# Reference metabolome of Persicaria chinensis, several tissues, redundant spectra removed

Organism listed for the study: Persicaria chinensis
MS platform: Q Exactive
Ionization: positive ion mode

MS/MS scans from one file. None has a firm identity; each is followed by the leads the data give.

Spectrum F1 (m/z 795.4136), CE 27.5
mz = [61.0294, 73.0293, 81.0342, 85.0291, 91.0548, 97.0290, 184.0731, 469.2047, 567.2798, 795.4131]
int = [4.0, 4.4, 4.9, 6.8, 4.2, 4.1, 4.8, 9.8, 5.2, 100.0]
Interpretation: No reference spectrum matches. No formula scored well. By mass alone: 97.0290 C5H5O2+, 91.0548 C7H7+.

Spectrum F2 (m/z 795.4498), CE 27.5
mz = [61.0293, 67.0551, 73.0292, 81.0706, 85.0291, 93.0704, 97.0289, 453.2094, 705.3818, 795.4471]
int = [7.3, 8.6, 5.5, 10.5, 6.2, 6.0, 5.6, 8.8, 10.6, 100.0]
assignment = ["C2H5O2+", "C5H7+", "C3H5O2+", "C6H9+", "C4H5O2+", "C7H9+", "C5H5O2+", "C21H34NaO9+", "C36H58NaO12+ (loss of C4H10O2)", "C40H68NaO14+ (precursor)"]
Interpretation: Ion formula probably C40H68NaO14+. (p = 0.59)

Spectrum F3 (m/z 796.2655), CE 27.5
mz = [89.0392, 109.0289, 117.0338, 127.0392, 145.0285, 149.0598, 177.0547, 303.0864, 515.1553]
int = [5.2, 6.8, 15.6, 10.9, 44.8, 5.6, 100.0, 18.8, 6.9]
assignment = ["C7H5+", "C6H5O2+", "C8H5O+", "C6H7O3+", "C9H5O2+", "C9H9O2+", "C10H9O3+", "C16H15O6+", "C26H27O11+"]
Interpretation: Likely formula C36H42O19 ([M+NH4]+, ion C36H46NO19+). Class: Carboxylic acids and derivatives. (p = 0.98).
Possible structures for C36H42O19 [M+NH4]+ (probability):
Smilaside a, COc1cc(C=CC(=O)OCC2OC(CO)(OC3OC(COC(C)=O)C(OC(C)=O)C(O)C3O)C(OC(=O)C=Cc3ccc(O)c(OC)c3)C2O)ccc1O, p=0.13
COc1cc(C=CC(=O)OCC2OC(CO)(OC3OC(COC(C)=O)C(O)C(O)C3OC(C)=O)C(OC(=O)C=Cc3ccc(O)c(OC)c3)C2O)ccc1O, p=0.08
COc1cc(C=CC(=O)OCC2OC(CO)(OC3OC(COC(C)=O)C(O)C(OC(C)=O)C3O)C(OC(=O)C=Cc3ccc(O)c(OC)c3)C2O)ccc1O, p=0.03
none of these, p=0.76

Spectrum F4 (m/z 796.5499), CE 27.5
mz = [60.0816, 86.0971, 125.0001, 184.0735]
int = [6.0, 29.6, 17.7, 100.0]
assignment = ["C3H10N+", "C5H12N+", "C2H6O4P+", "C5H15NO4P+"]
Interpretation: Likely formula C44H78NO9P ([M+H]+, ion C44H79NO9P+). Class: Glycerophospholipids. (p = 0.81)

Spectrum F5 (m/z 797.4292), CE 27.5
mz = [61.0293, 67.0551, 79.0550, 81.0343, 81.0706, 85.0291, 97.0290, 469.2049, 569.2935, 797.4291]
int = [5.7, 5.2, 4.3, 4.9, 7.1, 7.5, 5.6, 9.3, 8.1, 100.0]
assignment = ["C2H5O2+", "C5H7+", "C6H7+", "C5H5O+", "C6H9+", "C4H5O2+", "C5H5O2+", "C21H34NaO10+", "C27H46NaO11+", "C39H66NaO15+ (precursor)"]
Interpretation: Ion formula probably C39H66NaO15+. (p = 0.56)

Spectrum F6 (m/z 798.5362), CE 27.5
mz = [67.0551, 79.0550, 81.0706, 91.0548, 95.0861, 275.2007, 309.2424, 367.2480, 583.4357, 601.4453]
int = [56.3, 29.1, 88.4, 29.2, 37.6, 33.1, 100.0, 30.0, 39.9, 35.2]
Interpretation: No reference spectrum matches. No formula scored well. By mass alone: 95.0861 C7H11+, 91.0548 C7H7+.

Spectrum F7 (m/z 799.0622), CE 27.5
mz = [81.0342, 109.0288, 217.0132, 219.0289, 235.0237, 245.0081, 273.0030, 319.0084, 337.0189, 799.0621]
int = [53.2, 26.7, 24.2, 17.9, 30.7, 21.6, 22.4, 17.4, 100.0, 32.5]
assignment = ["C5H5O+", "C6H5O2+", "", "C11H7O5+", "C11H7O6+", "", "", "", "C14H9O10+", "C34H23O23+ (precursor)"]
Interpretation: Likely formula C34H22O23 ([M+H]+, ion C34H23O23+). Class: Tannins. (p = 0.82)

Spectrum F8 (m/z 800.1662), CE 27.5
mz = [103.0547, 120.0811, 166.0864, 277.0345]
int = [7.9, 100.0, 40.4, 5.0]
assignment = ["C8H7+", "C8H10N+", "C9H12NO2+", "C13H9O7+"]
Interpretation: Ion formula probably C36H34NO20+. (p = 0.50)

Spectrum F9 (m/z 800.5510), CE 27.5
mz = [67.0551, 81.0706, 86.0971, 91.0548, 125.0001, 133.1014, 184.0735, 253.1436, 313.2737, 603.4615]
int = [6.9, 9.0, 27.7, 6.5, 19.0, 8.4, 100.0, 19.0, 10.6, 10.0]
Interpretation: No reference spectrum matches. No formula scored well. By mass alone: 133.1014 C10H13+, 91.0548 C7H7+.

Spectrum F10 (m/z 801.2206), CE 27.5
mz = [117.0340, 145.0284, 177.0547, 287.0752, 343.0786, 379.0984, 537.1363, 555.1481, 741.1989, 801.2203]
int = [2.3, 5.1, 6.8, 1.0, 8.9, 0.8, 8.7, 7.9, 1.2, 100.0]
assignment = ["C8H5O+", "C9H5O2+", "C10H9O3+", "", "C16H16NaO7+", "", "C26H26NaO11+", "C26H28NaO12+", "", "C36H42NaO19+ (precursor)"]
Interpretation: [M+Na]+ of C36H42O19; a weak lead is COc1cc(C=CC(=O)OCC2OC(CO)(OC3OC(COC(C)=O)C(O)C(OC(C)=O)C3O)C(OC(=O)C=Cc3ccc(O)c(OC)c3)C2O)ccc1O or something close to it. Class: Carboxylic acids and derivatives. (p = 0.52).
Possible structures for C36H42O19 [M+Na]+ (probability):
COc1cc(C=CC(=O)OCC2OC(CO)(OC3OC(COC(C)=O)C(O)C(O)C3OC(C)=O)C(OC(=O)C=Cc3ccc(O)c(OC)c3)C2O)ccc1O, p=0.13
Smilaside a, COc1cc(C=CC(=O)OCC2OC(CO)(OC3OC(COC(C)=O)C(OC(C)=O)C(O)C3O)C(OC(=O)C=Cc3ccc(O)c(OC)c3)C2O)ccc1O, p=0.09
COc1cc(C=CC(=O)OCC2OC(CO)(OC3OC(COC(C)=O)C(O)C(OC(C)=O)C3O)C(OC(=O)C=Cc3ccc(O)c(OC)c3)C2O)ccc1O, p=0.06
none of these, p=0.72

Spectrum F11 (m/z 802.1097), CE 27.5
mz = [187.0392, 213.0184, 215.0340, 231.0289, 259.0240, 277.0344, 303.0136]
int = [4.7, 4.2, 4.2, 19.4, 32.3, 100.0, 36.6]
assignment = ["C11H7O3+", "", "C12H7O4+", "C12H7O5+", "C13H7O6+", "C13H9O7+", ""]
Interpretation: [M+NH4]+ of C34H24O22; a weak lead is Pedunculagin, O=C1OCC2OC(O)C3OC(=O)c4cc(O)c(O)c(O)c4-c4c(cc(O)c(O)c4O)C(=O)OC3C2OC(=O)c2cc(O)c(O)c(O)c2-c2c1cc(O)c(O)c2O or something close to it. (p = 0.53).
Possible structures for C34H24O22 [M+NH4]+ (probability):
Pedunculagin, O=C1OCC2OC(O)C3OC(=O)c4cc(O)c(O)c(O)c4-c4c(cc(O)c(O)c4O)C(=O)OC3C2OC(=O)c2cc(O)c(O)c(O)c2-c2c1cc(O)c(O)c2O, p=0.18
none of these, p=0.82

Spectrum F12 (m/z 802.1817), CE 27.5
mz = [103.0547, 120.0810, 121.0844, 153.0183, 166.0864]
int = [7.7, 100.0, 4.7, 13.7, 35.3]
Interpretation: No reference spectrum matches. No formula scored well. By mass alone: 120.0810 C8H10N+, 103.0547 C8H7+.

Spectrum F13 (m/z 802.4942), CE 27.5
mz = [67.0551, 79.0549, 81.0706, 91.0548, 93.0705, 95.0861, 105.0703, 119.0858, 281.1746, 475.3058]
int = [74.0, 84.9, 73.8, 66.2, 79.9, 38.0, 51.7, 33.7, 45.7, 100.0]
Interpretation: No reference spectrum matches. No formula scored well. By mass alone: 119.0858 C9H11+, 105.0703 C8H9+, 95.0861 C7H11+, 93.0705 C7H9+, 91.0548 C7H7+.

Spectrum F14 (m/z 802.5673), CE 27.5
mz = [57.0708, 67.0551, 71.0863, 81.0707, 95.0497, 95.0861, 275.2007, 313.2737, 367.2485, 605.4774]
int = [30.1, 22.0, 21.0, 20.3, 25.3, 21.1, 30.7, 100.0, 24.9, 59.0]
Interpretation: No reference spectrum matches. No formula scored well. By mass alone: 95.0861 C7H11+, 95.0497 C6H7O+.

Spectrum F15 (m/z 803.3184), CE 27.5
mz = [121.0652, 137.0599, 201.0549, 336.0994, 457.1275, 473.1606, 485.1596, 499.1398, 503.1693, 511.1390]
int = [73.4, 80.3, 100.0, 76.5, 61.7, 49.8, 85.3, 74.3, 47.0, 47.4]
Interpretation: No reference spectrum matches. No formula scored well. By mass alone: 137.0599 C8H9O2+, 121.0652 C8H9O+.

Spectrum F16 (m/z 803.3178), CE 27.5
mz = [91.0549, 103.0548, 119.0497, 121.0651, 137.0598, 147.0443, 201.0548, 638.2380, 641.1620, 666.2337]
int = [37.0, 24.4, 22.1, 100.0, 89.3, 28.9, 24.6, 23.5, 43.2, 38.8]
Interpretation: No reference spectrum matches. No formula scored well. By mass alone: 121.0651 C8H9O+, 103.0548 C8H7+, 91.0549 C7H7+.

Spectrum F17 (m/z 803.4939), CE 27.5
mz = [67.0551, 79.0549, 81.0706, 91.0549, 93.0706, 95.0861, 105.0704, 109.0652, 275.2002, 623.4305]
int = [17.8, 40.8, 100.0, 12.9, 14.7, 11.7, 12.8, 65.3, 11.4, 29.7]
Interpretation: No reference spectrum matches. No formula scored well. Losses from the precursor: C6H12O6 to 623.4305. By mass alone: 109.0652 C7H9O+, 105.0704 C8H9+, 95.0861 C7H11+.

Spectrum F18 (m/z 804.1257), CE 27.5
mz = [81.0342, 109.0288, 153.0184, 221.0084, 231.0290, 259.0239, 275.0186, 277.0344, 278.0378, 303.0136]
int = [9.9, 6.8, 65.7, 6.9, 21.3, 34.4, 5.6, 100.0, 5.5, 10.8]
assignment = ["C5H5O+", "C6H5O2+", "C7H5O4+", "", "C12H7O5+", "C13H7O6+", "C13H7O7+", "C13H9O7+", "", ""]
Interpretation: [M+NH4]+ of C34H26O22; a weak lead is O=C(OC1OC2COC(=O)c3cc(O)c(O)c(O)c3-c3c(cc(O)c(O)c3O)C(=O)OC(C2O)C1OC(=O)c1cc(O)c(O)c(O)c1)c1cc(O)c(O)c(O)c1 or something close to it. Class: Tannins. (p = 0.51)

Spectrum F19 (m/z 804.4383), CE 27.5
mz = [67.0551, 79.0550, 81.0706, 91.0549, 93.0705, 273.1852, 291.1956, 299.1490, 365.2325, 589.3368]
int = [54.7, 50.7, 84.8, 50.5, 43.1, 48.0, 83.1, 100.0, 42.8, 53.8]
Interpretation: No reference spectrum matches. No formula scored well. By mass alone: 93.0705 C7H9+, 91.0549 C7H7+.

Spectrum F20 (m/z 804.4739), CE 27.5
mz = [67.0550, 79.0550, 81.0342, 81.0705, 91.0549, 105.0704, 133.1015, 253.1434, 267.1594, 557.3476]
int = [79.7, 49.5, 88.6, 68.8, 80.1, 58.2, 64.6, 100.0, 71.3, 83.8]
assignment = ["C5H7+", "C6H7+", "C5H5O+", "C6H9+", "C7H7+", "C8H9+", "C10H13+", "C14H21O4+", "C15H23O4+", ""]
Interpretation: Likely formula C40H66O15 ([M+NH4]+, ion C40H70NO15+). (p = 0.81)

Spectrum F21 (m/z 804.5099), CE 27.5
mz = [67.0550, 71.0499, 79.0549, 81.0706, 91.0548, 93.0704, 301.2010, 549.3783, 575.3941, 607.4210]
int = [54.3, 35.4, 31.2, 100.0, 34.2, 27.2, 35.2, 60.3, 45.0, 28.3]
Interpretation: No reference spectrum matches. No formula scored well. By mass alone: 93.0704 C7H9+, 91.0548 C7H7+.

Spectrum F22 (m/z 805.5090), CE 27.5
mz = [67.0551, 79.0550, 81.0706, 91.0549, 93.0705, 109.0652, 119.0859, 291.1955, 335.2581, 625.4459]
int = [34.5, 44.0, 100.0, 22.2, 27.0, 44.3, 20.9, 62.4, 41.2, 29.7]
assignment = ["C5H7+", "C6H7+", "C6H9+", "C7H7+", "C7H9+", "C7H9O+", "C9H11+", "C18H27O3+", "C21H35O3+", "C39H61O6+ (loss of C6H12O6)"]
Interpretation: Ion formula probably C45H73O12+. (p = 0.53)

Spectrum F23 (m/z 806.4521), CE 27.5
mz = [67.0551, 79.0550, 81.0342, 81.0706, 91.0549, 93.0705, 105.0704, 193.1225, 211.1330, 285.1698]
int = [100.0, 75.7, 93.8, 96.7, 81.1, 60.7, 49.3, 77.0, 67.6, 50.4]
assignment = ["C5H7+", "C6H7+", "C5H5O+", "C6H9+", "C7H7+", "C7H9+", "C8H9+", "C12H17O2+", "C12H19O3+", "C15H25O5+"]
Interpretation: Ion formula probably C39H68NO16+. (p = 0.77)

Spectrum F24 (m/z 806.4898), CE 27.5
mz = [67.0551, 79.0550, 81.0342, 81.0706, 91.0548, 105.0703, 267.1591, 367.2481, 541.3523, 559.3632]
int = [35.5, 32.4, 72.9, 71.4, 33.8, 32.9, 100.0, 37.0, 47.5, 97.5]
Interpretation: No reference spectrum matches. No formula scored well. By mass alone: 105.0703 C8H9+, 91.0548 C7H7+.

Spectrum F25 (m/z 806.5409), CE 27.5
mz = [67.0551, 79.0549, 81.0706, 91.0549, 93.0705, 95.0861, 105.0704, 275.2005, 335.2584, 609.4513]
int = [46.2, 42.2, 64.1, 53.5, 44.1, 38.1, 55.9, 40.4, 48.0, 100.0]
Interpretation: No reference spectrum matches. No formula scored well. By mass alone: 105.0704 C8H9+, 95.0861 C7H11+, 93.0705 C7H9+.

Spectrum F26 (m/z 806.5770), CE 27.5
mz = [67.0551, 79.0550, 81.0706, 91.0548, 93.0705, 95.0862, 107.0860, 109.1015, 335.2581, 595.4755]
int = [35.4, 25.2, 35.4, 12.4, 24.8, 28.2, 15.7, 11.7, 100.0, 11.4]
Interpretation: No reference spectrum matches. No formula scored well. By mass alone: 109.1015 C8H13+, 107.0860 C8H11+, 95.0862 C7H11+, 93.0705 C7H9+, 91.0548 C7H7+.

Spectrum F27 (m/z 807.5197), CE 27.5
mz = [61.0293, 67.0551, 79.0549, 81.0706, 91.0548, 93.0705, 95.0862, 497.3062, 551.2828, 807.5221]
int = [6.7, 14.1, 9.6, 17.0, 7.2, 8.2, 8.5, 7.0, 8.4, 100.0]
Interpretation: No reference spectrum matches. No formula scored well. By mass alone: 95.0862 C7H11+, 91.0548 C7H7+.

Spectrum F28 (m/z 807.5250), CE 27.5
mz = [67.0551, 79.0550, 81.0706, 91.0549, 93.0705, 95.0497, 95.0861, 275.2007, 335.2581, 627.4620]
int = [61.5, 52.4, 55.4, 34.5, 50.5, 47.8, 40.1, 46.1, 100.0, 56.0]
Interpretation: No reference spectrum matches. No formula scored well. Losses from the precursor: C6H12O6 to 627.4620. By mass alone: 95.0861 C7H11+, 95.0497 C6H7O+, 93.0705 C7H9+, 91.0549 C7H7+.

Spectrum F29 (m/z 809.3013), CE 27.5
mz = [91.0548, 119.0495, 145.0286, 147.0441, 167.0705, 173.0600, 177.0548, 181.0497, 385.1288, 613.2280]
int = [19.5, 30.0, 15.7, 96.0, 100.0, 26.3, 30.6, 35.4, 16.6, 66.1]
assignment = ["C7H7+", "C8H7O+", "C9H5O2+", "C9H7O2+", "C9H11O3+", "C11H9O2+", "C10H9O3+", "C9H9O4+", "C21H21O7+", "C32H37O12+ (loss of C10H12O4)"]
Interpretation: Likely formula C42H48O16 ([M+H]+, ion C42H49O16+). (p = 0.89)

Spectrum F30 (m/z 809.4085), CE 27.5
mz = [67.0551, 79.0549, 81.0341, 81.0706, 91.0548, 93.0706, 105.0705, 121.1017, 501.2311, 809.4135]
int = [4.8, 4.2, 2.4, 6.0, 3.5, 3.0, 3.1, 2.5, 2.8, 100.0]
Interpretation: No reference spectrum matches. No formula scored well. By mass alone: 121.1017 C9H13+, 105.0705 C8H9+, 91.0548 C7H7+.
